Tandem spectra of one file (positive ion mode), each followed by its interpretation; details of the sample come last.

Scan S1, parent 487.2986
# intense
375.174 [C21H28O4P+]
# moderate
319.111 [C17H20O4P+]	431.236 [C25H36O4P+ loss of C4H8]
Interpretation: Tentatively CC(C)(C)c1cc2c(c(C(C)(C)C)c1)OP(=O)(O)Oc1c(cc(C(C)(C)C)cc1C(C)(C)C)C2 (C29H43O4P, [M+H]+). Estimated probability 0.54. Retention 5.5 min.
Chance of each structure for C29H43O4P [M+H]+: CC(C)(C)c1cc2c(c(C(C)(C)C)c1)OP(=O)(O)Oc1c(cc(C(C)(C)C)cc1C(C)(C)C)C2, p=0.54; CC(C)(C)c1ccc2c(C(C)(C)C)c1Cc1c(C(C)(C)C)ccc(c1C(C)(C)C)OP(=O)(O)O2, p=0.04; COP1(=O)Oc2c(cc(C(C)(C)C)cc2C(C)(C)C)-c2cc(C(C)(C)C)cc(C(C)(C)C)c2O1, p=0.04; CC(C)(C)c1cc2c(c(C(C)(C)C)c1)Cc1c(cc(C(C)(C)C)cc1C(C)(C)C)OP(=O)(O)O2, p=0.04; not listed, p=0.34

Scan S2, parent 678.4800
# intense
133.087 [C6H13O3+]	247.207 [C17H27O+]	291.233 [C19H31O2+]
# moderate
121.065 [C8H9O+]	131.071 [C6H11O3+]	147.081 [C10H11O+]	165.092 [C10H13O2+]	175.097 [C8H15O4+]	177.113 [C8H17O4+]	191.107 [C12H15O2+]	209.118 [C12H17O3+]	221.140 [C10H21O5+]	273.223 [C19H29O+]	335.260 [C21H35O3+]	661.455 [C35H65O11+ loss of NH3]	678.485 [precursor]
# faint
149.097 [C10H13O+]	193.123	211.134 [C12H19O3+]	235.135	289.254	317.249 [C21H33O2+]	535.315 [C26H47O11+]
Interpretation: Tentatively CCCCCCCCCc1ccc(OCCOCCOCCOCCOCCOCCOCCOCCOCCOCCO)cc1 or a related isomer (C35H64O11, [M+NH4]+). Estimated probability 0.53. Retention 6.4 min.
Chance of each structure for C35H64O11 [M+NH4]+: CCCCCCCCCc1ccc(OCCOCCOCCOCCOCCOCCOCCOCCOCCOCCO)cc1, p=0.34; CC(C)CC(C)CC(C)c1ccc(OCCOCCOCCOCCOCCOCCOCCOCCOCCOCCO)cc1, p=0.06; CCC(C)CCC(CC)c1ccc(OCCOCCOCCOCCOCCOCCOCCOCCOCCOCCO)cc1, p=0.06; CCCCCCC(C)(C)c1ccc(OCCOCCOCCOCCOCCOCCOCCOCCOCCOCCO)cc1, p=0.04; CC(C)CCCCCCc1ccc(OCCOCCOCCOCCOCCOCCOCCOCCOCCOCCO)cc1, p=0.03; not listed, p=0.47

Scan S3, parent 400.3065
# intense
165.092 [C10H13O2+]	271.155 [C14H23O5+]
# moderate
121.065 [C8H9O+]	133.087	177.113	209.118 [C12H17O3+]	277.217
# faint
147.081	183.102	227.129	233.191	383.281
Interpretation: Tentatively Triton X-45(n=4), CC(C)(C)CC(C)(C)c1ccc(OCCOCCOCCOCCO)cc1 (C22H38O5, [M+NH4]+). Estimated probability 0.62. Retention 6.1 min.
Chance of each structure for C22H38O5 [M+NH4]+: Triton X-45(n=4), CC(C)(C)CC(C)(C)c1ccc(OCCOCCOCCOCCO)cc1, p=0.62; CCCCCC(C)(C)c1ccc(OCCOCCOCCOCCO)cc1, p=0.04; not listed, p=0.34

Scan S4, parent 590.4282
# intense
133.087	165.092 [C10H13O2+]	247.207 [C17H27O+]	291.233 [C19H31O2+]
# moderate
121.065 [C8H9O+]	131.071 [C6H11O3+]	147.081 [C10H11O+]	149.097 [C10H13O+]	163.113 [C11H15O+]	177.113	191.107 [C12H15O2+]	209.118 [C12H17O3+]	273.223 [C19H29O+]	335.260	447.261 [C22H39O9+]
# faint
167.107	193.123	221.140	289.254	573.402
Interpretation: Tentatively CCCCCCCCCc1ccc(OCCOCCOCCOCCOCCOCCOCCOCCO)cc1 or a related isomer (C31H56O9, [M+NH4]+). Estimated probability 0.52. Retention 6.4 min.
Chance of each structure for C31H56O9 [M+NH4]+: CCCCCCCCCc1ccc(OCCOCCOCCOCCOCCOCCOCCOCCO)cc1, p=0.32; CCCCCCC(C)(C)c1ccc(OCCOCCOCCOCCOCCOCCOCCOCCO)cc1, p=0.06; CCC(C)CCC(CC)c1ccc(OCCOCCOCCOCCOCCOCCOCCOCCO)cc1, p=0.04; CCCCC(CCCC)c1ccc(OCCOCCOCCOCCOCCOCCOCCOCCO)cc1, p=0.04; CCCCCC(C)(CC)c1ccc(OCCOCCOCCOCCOCCOCCOCCOCCO)cc1, p=0.03; not listed, p=0.51

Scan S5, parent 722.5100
# intense
133.087 [C6H13O3+]	177.113 [C8H17O4+]	247.207 [C17H27O+]	291.233 [C19H31O2+]
# moderate
121.065 [C8H9O+]	131.071 [C6H11O3+]	147.081 [C10H11O+]	149.097 [C10H13O+]	165.092 [C10H13O2+]	175.098 [C8H15O4+]	191.108 [C12H15O2+]	209.118 [C12H17O3+]	211.134 [C12H19O3+]	221.139 [C10H21O5+]	273.222 [C19H29O+]	335.259 [C21H35O3+]	705.481 [C37H69O12+ loss of NH3]	722.511 [precursor]
# faint
163.112	167.107	193.123	235.134	255.161	289.254	317.250 [C21H33O2+]
Interpretation: Tentatively CCCCCCCCCc1ccc(OCCOCCOCCOCCOCCOCCOCCOCCOCCOCCOCCO)cc1 or a related isomer (C37H68O12, [M+NH4]+). Likely class: Phenol ethers. Estimated probability 0.53. Retention 6.3 min.
Chance of each structure for C37H68O12 [M+NH4]+: CCCCCCCCCc1ccc(OCCOCCOCCOCCOCCOCCOCCOCCOCCOCCOCCO)cc1, p=0.39; CCCCCCC(C)(C)c1ccc(OCCOCCOCCOCCOCCOCCOCCOCCOCCOCCOCCO)cc1, p=0.05; CCC(C)CCC(CC)c1ccc(OCCOCCOCCOCCOCCOCCOCCOCCOCCOCCOCCO)cc1, p=0.05; CCCCCC(C)(CC)c1ccc(OCCOCCOCCOCCOCCOCCOCCOCCOCCOCCOCCO)cc1, p=0.04; not listed, p=0.47

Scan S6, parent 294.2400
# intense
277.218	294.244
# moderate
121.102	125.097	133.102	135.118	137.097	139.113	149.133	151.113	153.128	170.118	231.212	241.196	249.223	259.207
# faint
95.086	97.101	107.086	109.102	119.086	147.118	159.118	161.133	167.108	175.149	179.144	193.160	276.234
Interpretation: Unassigned. Retention 5.5 min.

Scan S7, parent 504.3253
# intense
375.174 [C21H28O4P+]	431.236 [C25H36O4P+ loss of C4H11N]
# moderate
487.300 [C29H44O4P+ loss of NH3]
# faint
319.111 [C17H20O4P+]
Interpretation: Ion formula probably C29H47NO4P+. Estimated probability 0.59. Retention 5.5 min.
Chance of each structure for C29H43O4P [M+NH4]+: CC(C)(C)c1cc2c(c(C(C)(C)C)c1)OP(=O)(O)Oc1c(cc(C(C)(C)C)cc1C(C)(C)C)C2, p=0.47; not listed, p=0.53

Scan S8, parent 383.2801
# intense
121.065 [C8H9O+]	133.087	165.092 [C10H13O2+]	271.155 [C14H23O5+ (piece *c1ccc(OCCOCCOCCOCCO)cc1)]
# moderate
147.081 [C10H11O+]	177.113	183.102 [C10H15O3+]	209.118 [C12H17O3+]	233.191 [C16H25O+ (piece *CCOc1ccc(C(C)(C)CC(C)(C)C)cc1)]	277.217 [C18H29O2+ (piece *CCOCCOc1ccc(C(C)(C)CC(C)(C)C)cc1)]
# faint
93.070 [C7H9+]	227.129 [C12H19O4+]
Interpretation: Likely Triton X-45(n=4), CC(C)(C)CC(C)(C)c1ccc(OCCOCCOCCOCCO)cc1 (C22H38O5, [M+H]+). Estimated probability 0.75. Retention 6.2 min.
Chance of each structure for C22H38O5 [M+H]+: Triton X-45(n=4), CC(C)(C)CC(C)(C)c1ccc(OCCOCCOCCOCCO)cc1, p=0.75; not listed, p=0.25

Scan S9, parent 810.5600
# intense
133.087 [C6H13O3+]	247.207 [C17H27O+]	291.233 [C19H31O2+]
# moderate
121.065 [C8H9O+]	131.071 [C6H11O3+]	147.081 [C10H11O+]	149.097 [C10H13O+]	165.092 [C10H13O2+]	175.097 [C8H15O4+]	177.113 [C8H17O4+]	191.108 [C12H15O2+]	209.118 [C12H17O3+]	273.223 [C19H29O+]	335.259 [C21H35O3+]
# faint
117.091	163.112	167.107	193.123 [C12H17O2+]	211.134 [C12H19O3+]	221.139 [C10H21O5+]	235.134	289.254 [C20H33O+]	317.249 [C21H33O2+]	810.563 [precursor]
Interpretation: Tentatively CCCCCCCCCc1ccc(OCCOCCOCCOCCOCCOCCOCCOCCOCCOCCOCCOCCOCCO)cc1 or a related isomer (C41H76O14, [M+NH4]+). Estimated probability 0.53. Retention 6.1 min.
Chance of each structure for C41H76O14 [M+NH4]+: CCCCCCCCCc1ccc(OCCOCCOCCOCCOCCOCCOCCOCCOCCOCCOCCOCCOCCO)cc1, p=0.38; CCC(C)CCC(CC)c1ccc(OCCOCCOCCOCCOCCOCCOCCOCCOCCOCCOCCOCCOCCO)cc1, p=0.06; CCCCCCC(C)(C)c1ccc(OCCOCCOCCOCCOCCOCCOCCOCCOCCOCCOCCOCCOCCO)cc1, p=0.05; CCCCCC(C)(CC)c1ccc(OCCOCCOCCOCCOCCOCCOCCOCCOCCOCCOCCOCCOCCO)cc1, p=0.04; not listed, p=0.47

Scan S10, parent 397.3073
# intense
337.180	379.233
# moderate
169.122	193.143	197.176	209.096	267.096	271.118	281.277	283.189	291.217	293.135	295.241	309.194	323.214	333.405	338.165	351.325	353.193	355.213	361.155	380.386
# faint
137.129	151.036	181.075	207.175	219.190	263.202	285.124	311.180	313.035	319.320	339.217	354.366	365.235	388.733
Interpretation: Ion formula probably C22H41N2O4+. Another ion of the same compound would help confirm this. Retention 6.3 min.

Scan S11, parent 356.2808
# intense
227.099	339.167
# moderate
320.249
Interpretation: Ion formula probably C20H38NO4+. Much of the strong signal is not assigned to this ion. Retention 6.4 min.

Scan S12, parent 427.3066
# intense
121.065 [C8H9O+]	133.087	165.092 [C10H13O2+]	233.191 [C16H25O+]	277.217 [C18H29O2+]
# moderate
147.081 [C10H11O+]	177.113	209.118 [C12H17O3+]	315.182 [C16H27O6+]
# faint
93.070	149.096	227.129 [C12H19O4+]	271.155 [C14H23O5+]
Interpretation: Tentatively CC(C)(C)CC(C)(C)c1ccc(OCCOCCOCCOCCOCCO)cc1 (C24H42O6, [M+H]+). Estimated probability 0.69. Retention 6.1 min.
Chance of each structure for C24H42O6 [M+H]+: CC(C)(C)CC(C)(C)c1ccc(OCCOCCOCCOCCOCCO)cc1, p=0.69; CCCCCC(C)(C)c1ccc(OCCOCCOCCOCCOCCO)cc1, p=0.04; not listed, p=0.27

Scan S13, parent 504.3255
# intense
375.174 [C21H28O4P+]	431.236 [C25H36O4P+ loss of C4H11N]
# moderate
319.110 [C17H20O4P+]	487.299 [C29H44O4P+ loss of NH3]
Interpretation: Ion formula probably C29H47NO4P+. Estimated probability 0.59. Retention 5.9 min.
Chance of each structure for C29H43O4P [M+NH4]+: CC(C)(C)c1cc2c(c(C(C)(C)C)c1)OP(=O)(O)Oc1c(cc(C(C)(C)C)cc1C(C)(C)C)C2, p=0.47; not listed, p=0.53

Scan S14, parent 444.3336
# intense
121.065 [C8H9O+]	133.087	165.092 [C10H13O2+]	315.182 [C16H27O6+ (piece *c1ccc(OCCOCCOCCOCCOCCO)cc1)]
# moderate
147.081 [C10H11O+]	177.113	209.118 [C12H17O3+]	227.129 [C12H19O4+]	233.191 [C16H25O+ (piece *CCOc1ccc(C(C)(C)CC(C)(C)C)cc1)]	271.155 [C14H23O5+]	277.218	427.308 [C24H43O6+ loss of NH3]
Interpretation: Likely CC(C)(C)CC(C)(C)c1ccc(OCCOCCOCCOCCOCCO)cc1 (C24H42O6, [M+NH4]+). Estimated probability 0.71. Retention 6.0 min.
Chance of each structure for C24H42O6 [M+NH4]+: CC(C)(C)CC(C)(C)c1ccc(OCCOCCOCCOCCOCCO)cc1, p=0.71; CCCCCC(C)(C)c1ccc(OCCOCCOCCOCCOCCO)cc1, p=0.04; not listed, p=0.25

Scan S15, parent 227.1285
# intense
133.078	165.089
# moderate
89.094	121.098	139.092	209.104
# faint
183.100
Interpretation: Composition C12H19O4+; not identified further. A better scan would help confirm this. Much of the strong signal is not assigned to this ion. Retention 6.3 min.

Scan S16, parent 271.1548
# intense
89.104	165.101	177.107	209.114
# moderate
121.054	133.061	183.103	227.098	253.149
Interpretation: Composition C14H23O5+; not identified further. A better scan would help confirm this. Much of the strong signal is not assigned to this ion. Retention 6.2 min.

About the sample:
MS platform: LTQ Velos ETD
Sample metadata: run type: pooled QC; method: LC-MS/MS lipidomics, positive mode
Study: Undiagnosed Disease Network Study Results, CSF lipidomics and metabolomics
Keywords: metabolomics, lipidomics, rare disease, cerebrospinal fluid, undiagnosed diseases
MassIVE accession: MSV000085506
